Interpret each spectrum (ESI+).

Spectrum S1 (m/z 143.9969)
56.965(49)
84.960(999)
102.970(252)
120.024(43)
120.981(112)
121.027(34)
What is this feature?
Likely calcium adduct ion: CaC4H5N2Na+. Estimated probability 0.80. Elutes at 3.4 min.

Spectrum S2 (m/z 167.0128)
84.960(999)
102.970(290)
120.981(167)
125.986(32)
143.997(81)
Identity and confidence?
Likely inorganic or metal-containing ion. Estimated probability 0.80. Elutes at 3.7 min.

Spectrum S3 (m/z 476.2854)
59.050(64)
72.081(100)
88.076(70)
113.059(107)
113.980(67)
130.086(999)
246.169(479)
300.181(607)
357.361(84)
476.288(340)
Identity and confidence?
Not annotated. Elutes at 3.7 min.

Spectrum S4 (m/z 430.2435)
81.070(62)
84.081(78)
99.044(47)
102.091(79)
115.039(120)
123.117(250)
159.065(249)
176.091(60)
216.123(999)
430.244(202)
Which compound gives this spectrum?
[M+H]+ of C21H35NO8, probably COC(=O)CCC(=O)OCCN1C(C)(C)CC(OC(=O)CCC(=O)OC)CC1(C)C. Estimated probability 0.78. Elutes at 3.1 min.
Chance of each structure for C21H35NO8 [M+H]+: COC(=O)CCC(=O)OCCN1C(C)(C)CC(OC(=O)CCC(=O)OC)CC1(C)C 0.78; other 0.22
Peaks: 81.070: C6H9+; 84.081: C5H10N+ tetrahydropyridinium (piperidine type); 99.044: C5H7O2+; 102.091: C5H12NO+; 115.039: C5H7O3+; 123.117: C9H15+; 159.065: C7H11O4+; 176.091: C7H14NO4+; 216.123: C10H18NO4+; 430.244: C21H36NO8+ precursor

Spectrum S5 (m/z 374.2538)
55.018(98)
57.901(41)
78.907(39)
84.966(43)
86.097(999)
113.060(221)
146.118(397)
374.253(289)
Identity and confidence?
Ion C19H36NO6+, likely [M+H]+ of C19H35NO6; structure open. This scan alone may not settle the call. Estimated probability 0.87. Elutes at 3.6 min.
Peaks: 55.018: C3H3O+; 86.097: C5H12N+; 113.060: C6H9O2+; 146.118: C7H16NO2+; 374.253: C19H36NO6+ precursor

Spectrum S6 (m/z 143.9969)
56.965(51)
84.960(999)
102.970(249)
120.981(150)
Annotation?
Likely inorganic or metal-containing ion. Estimated probability 0.80. Elutes at 3.8 min.

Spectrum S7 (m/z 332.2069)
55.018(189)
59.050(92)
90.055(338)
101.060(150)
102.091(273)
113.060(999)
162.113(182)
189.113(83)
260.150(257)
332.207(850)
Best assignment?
Tentative formulas, best first: C16H30NO6+ 0.89. If C16H30NO6+: assigned ions: 260.150 C12H22NO5+, 189.113 C9H17O4+, 162.113 C7H16NO3+, 113.060 C6H9O2+, 102.091 C5H12NO+, 101.060 C5H9O2+, 90.055 C3H8NO2+, 59.050 C3H7O+, 55.018 C3H3O+. Elutes at 3.0 min.

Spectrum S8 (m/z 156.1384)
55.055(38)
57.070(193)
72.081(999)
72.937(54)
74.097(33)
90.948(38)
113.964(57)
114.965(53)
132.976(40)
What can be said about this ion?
Ion C9H18NO+, likely [M+H]+ of C9H17NO; structure open. Estimated probability 0.72. Elutes at 3.3 min.
Peaks: 57.070: C4H9+ (C5H9NO lost); 72.081: C4H10N+ (C5H8O lost)

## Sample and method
Source given for the study: environmental samples
Instrument: Q Exactive
Preparation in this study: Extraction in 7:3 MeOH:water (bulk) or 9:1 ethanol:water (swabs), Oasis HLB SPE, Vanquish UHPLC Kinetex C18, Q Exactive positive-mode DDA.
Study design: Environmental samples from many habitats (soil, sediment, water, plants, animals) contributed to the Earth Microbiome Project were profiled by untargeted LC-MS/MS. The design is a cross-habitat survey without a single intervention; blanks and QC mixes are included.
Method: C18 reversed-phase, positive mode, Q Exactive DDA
Material: soil
Dataset: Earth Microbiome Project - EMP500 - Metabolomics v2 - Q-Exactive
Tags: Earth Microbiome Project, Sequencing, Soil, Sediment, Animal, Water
